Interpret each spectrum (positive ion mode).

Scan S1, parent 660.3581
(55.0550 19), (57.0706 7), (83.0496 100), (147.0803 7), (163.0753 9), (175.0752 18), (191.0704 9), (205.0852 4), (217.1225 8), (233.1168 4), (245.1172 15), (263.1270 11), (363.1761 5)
Best ion formula, uncertain: C32H54NO13+. Retention 7.8 min.

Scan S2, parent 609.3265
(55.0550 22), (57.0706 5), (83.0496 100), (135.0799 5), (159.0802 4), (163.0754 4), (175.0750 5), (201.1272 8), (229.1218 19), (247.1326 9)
Best ion formula, uncertain: C32H49O11+. Retention 8.1 min.

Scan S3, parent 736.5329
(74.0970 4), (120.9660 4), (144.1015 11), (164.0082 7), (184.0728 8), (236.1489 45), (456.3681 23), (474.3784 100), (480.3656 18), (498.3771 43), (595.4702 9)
Tentatively the lipid HexCer 34:2;O3 (C40H75NO9, [M+Na]+). This ion alone may not settle the call. Retention 8.2 min.

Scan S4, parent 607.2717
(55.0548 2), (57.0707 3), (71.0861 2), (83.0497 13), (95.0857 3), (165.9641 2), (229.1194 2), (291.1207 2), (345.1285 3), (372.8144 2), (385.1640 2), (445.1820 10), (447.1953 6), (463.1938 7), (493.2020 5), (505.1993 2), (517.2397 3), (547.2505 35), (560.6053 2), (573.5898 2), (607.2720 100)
Best ion formula, uncertain: C29H44NaO12+. Retention 7.7 min.

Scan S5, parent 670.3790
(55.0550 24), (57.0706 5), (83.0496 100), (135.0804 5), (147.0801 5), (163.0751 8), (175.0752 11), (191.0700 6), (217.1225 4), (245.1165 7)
Best ion formula, uncertain: C34H56NO12+. Retention 7.9 min.
Candidates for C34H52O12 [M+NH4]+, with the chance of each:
- CC=C(C)C(=O)OC1C(C)=C2C(C1OC(=O)CCCCC)C(C)(OC(C)=O)CC(OC(=O)CCC)C1(O)C2OC(OCC)C1(C)O (13%)
- something else (87%)

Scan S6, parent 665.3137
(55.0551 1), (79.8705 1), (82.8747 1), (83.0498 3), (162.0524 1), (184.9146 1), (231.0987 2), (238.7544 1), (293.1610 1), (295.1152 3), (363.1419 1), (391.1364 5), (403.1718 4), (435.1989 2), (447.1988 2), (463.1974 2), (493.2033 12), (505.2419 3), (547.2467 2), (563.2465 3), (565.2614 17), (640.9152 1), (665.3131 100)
Best ion formula, uncertain: C32H50NaO13+. Retention 7.8 min.

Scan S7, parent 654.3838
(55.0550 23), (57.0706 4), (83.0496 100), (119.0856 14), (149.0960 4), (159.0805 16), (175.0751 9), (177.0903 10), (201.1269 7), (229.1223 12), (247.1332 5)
Ranked ion formulas (unconfirmed): C34H56NO11+ (91% of fragment height). Top candidate: [M+NH4]+ of C34H52O11. Small ions: 119.0856 C9H11+, 83.0496 C5H7O+, 55.0550 C4H7+. Retention 8.1 min.

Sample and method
Sample origin: Senecio
Acquired on: Orbitrap Fusion
Sample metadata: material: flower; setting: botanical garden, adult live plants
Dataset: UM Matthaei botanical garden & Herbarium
